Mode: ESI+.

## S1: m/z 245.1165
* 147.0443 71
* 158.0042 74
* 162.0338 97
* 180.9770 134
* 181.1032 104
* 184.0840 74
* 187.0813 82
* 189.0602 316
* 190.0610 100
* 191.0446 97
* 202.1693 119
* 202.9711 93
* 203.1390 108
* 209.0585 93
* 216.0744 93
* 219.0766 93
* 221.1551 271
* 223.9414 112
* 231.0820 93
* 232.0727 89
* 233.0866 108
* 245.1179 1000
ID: Ion formula C15H17O3+; adduct and structure open. A better scan would help confirm this. Some main peaks are unassigned, so the spectrum may be mixed. Retention 10.0 min.

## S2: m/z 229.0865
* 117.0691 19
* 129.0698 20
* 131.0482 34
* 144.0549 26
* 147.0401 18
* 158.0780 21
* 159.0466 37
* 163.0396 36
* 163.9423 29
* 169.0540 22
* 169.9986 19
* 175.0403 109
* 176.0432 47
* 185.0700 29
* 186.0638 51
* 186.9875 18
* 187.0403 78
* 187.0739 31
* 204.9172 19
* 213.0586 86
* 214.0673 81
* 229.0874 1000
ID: Likely formula C14H12O3 ([M+H]+, ion C14H13O3+). Retention 10.0 min.

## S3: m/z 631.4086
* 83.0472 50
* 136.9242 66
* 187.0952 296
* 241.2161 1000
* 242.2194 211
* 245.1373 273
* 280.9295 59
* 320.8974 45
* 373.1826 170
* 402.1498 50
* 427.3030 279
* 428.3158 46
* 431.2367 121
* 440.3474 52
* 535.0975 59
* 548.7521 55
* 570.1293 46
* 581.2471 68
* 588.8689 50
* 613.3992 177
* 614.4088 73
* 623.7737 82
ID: Likely formula C33H58O11 ([M+H]+, ion C33H59O11+). This ion alone may not settle the call. Estimated probability 0.76. Retention 10.0 min.
Peak formulas, by exact mass: 187.0952 C9H15O4+; 241.2161 C15H29O2+; 245.1373 C12H21O5+; 373.1826 C18H29O8+; 427.3030 C24H43O6+; 613.3992 C33H57O10+ loss of H2O

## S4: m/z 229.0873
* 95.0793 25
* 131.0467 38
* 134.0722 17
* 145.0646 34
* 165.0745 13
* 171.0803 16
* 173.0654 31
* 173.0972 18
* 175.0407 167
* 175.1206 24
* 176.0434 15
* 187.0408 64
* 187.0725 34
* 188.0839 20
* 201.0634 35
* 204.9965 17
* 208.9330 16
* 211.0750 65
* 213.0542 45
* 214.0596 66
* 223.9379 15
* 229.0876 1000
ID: Likely formula C14H12O3 ([M+H]+, ion C14H13O3+). Retention 10.0 min.

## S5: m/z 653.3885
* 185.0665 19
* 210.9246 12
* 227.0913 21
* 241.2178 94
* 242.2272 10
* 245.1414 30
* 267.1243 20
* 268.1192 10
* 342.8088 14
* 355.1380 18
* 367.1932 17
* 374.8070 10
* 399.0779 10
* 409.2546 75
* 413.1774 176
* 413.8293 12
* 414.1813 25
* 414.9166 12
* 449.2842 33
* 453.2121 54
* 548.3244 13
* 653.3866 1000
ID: Likely formula C33H58O11 ([M+Na]+, ion C33H58NaO11+). Estimated probability 0.86. Retention 10.1 min.
Peak formulas, by exact mass: 185.0665 C5H13O7+; 227.0913 C11H15O5+; 241.2178 C15H29O2+; 267.1243 C14H19O5+; 367.1932 C16H31O9+; 449.2842 C24H42NaO6+; 453.2121 C21H34NaO9+; 653.3866 C33H58NaO11+ precursor

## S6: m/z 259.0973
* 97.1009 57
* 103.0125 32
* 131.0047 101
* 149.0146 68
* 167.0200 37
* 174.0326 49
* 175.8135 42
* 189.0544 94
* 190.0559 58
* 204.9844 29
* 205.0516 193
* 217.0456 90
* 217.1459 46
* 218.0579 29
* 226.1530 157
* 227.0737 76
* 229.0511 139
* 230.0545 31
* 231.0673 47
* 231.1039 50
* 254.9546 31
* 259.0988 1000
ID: Ion formula C15H15O4+; adduct and structure open. A better scan would help confirm this. Retention 10.2 min.

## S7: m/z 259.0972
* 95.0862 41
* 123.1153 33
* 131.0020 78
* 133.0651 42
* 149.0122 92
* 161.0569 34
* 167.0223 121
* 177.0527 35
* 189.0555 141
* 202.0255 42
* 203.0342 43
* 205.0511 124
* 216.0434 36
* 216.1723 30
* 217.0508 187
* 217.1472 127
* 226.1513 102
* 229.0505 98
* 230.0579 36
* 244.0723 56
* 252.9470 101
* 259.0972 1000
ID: Ion formula C15H15O4+; adduct and structure open. Retention 10.2 min.

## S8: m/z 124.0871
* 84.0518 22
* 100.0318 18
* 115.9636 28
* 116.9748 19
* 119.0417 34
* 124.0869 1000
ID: Ion formula C6H10N3+; adduct and structure open. A better scan would help confirm this. Retention 10.2 min.

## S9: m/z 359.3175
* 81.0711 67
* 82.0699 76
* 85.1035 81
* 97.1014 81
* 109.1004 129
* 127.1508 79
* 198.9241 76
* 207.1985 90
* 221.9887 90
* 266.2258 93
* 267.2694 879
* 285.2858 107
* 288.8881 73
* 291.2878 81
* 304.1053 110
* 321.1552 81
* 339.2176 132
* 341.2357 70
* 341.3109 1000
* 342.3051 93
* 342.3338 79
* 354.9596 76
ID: Best ion formula, uncertain: C21H43O4+. Retention 10.3 min.

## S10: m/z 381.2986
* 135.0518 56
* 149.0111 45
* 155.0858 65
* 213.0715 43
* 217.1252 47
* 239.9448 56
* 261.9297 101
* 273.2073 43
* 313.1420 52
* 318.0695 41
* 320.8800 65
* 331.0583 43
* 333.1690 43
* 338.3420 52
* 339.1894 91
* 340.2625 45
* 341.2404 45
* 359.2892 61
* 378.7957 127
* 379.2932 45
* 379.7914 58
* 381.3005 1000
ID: Best ion formula, uncertain: C23H41O4+. A better scan would help confirm this. Retention 10.3 min.

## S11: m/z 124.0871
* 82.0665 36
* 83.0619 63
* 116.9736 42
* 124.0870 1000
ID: Ion formula C6H10N3+; adduct and structure open. A better scan would help confirm this. Retention 10.3 min.

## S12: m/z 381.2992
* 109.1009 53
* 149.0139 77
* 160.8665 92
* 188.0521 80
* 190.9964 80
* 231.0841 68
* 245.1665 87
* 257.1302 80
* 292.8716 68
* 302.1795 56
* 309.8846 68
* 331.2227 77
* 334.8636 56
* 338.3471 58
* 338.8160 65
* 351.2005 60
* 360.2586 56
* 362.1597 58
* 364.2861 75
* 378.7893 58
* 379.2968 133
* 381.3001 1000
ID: Best ion formula, uncertain: C23H41O4+. A better scan would help confirm this. Retention 10.3 min.

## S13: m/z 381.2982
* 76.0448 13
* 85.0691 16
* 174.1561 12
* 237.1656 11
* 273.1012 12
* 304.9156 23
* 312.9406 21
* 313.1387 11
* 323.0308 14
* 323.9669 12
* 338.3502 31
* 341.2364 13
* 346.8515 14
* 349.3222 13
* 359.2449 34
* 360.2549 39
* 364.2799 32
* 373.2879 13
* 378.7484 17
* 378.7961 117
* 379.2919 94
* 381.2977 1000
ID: Ion formula C21H42NaO4+; adduct and structure open. This ion alone may not settle the call. Retention 10.4 min.

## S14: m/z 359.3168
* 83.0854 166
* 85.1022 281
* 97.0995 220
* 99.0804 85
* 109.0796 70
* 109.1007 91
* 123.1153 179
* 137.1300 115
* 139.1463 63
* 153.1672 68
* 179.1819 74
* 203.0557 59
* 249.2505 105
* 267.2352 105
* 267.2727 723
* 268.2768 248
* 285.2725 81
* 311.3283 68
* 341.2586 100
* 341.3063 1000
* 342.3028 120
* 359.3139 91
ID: Likely formula C21H42O4 ([M+H]+, ion C21H43O4+). Class: Glycerolipids. Estimated probability 0.75. Retention 10.4 min.
Peak formulas, by exact mass: 83.0854 C6H11+; 85.1022 C6H13+; 99.0804 C6H11O+; 109.1007 C8H13+; 123.1153 C9H15+; 341.3063 C21H41O3+ loss of H2O; 359.3139 C21H43O4+ precursor

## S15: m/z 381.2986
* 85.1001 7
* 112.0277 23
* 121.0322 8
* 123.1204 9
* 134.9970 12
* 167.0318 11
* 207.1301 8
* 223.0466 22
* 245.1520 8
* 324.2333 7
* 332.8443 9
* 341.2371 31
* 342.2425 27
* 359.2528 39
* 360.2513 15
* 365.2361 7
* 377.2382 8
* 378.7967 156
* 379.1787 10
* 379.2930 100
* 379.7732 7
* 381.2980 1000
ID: Ion formula C21H42NaO4+; adduct and structure open. This ion alone may not settle the call. Retention 10.4 min.

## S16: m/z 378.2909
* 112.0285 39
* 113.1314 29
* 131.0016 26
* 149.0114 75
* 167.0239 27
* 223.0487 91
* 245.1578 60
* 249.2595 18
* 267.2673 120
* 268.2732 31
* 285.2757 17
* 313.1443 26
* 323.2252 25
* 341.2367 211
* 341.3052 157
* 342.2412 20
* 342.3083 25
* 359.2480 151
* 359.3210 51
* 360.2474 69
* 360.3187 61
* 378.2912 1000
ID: Fragments with one fitting formula: 113.1314 C8H17+. Retention 10.4 min.

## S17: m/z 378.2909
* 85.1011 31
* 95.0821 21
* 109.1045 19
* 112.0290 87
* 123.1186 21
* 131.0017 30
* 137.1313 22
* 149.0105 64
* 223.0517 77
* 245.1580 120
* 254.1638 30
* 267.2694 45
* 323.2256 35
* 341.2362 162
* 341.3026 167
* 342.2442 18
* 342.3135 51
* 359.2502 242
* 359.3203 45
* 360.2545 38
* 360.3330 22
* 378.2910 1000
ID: Mass differences fit HCl to 342.3135. Fragments with one fitting formula: 85.1011 C6H13+. Retention 10.4 min.

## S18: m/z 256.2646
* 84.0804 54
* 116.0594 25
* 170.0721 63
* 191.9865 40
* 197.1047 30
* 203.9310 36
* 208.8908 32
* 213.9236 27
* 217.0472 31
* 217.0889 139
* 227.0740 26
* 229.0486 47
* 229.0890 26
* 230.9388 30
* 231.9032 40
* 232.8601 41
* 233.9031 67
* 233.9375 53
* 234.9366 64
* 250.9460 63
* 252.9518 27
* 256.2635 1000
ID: Best ion formula, uncertain: C16H34NO+. A better scan would help confirm this. Retention 10.5 min.

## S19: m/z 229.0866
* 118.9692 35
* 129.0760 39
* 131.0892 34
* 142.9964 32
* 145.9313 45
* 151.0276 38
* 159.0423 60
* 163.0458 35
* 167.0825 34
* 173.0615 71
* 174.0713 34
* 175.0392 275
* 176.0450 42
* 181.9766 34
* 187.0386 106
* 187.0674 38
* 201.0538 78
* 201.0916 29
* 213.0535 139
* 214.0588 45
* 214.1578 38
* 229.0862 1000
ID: Ion formula C14H13O3+; adduct and structure open. Retention 10.5 min.

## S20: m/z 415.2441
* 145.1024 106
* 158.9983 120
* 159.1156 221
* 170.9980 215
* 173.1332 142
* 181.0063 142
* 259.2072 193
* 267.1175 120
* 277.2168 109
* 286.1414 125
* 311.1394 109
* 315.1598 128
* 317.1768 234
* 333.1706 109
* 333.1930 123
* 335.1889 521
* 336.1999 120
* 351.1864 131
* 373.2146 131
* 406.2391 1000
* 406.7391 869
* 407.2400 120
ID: Fragments with one fitting formula: 173.1332 C13H17+. Retention 10.5 min.

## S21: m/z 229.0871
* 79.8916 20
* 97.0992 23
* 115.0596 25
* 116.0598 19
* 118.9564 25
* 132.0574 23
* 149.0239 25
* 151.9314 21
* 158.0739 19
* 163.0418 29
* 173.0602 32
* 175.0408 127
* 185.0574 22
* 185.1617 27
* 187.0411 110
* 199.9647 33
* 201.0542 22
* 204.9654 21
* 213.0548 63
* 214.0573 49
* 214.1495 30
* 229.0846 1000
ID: Ion formula C14H13O3+; adduct and structure open. A better scan would help confirm this. Retention 10.5 min.

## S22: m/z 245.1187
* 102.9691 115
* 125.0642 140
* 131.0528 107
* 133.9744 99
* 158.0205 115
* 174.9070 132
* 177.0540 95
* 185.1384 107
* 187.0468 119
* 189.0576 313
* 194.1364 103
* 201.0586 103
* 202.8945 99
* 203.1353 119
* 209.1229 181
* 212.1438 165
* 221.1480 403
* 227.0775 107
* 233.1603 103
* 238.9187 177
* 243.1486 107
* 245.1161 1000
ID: Best ion formula, uncertain: C15H17O3+. A better scan would help confirm this. Some main peaks are unassigned, so the spectrum may be mixed. Retention 10.6 min.

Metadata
Sample origin: Citrus sinensis
Mass spectrometer: maXis 4G
Preparation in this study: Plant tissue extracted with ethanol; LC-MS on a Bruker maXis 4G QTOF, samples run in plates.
Hlb disease rating: 2
Genotype: rootstock: Sour Orange
Health: Survivor
Material: Leaf
Strain: Parson Brown
Title: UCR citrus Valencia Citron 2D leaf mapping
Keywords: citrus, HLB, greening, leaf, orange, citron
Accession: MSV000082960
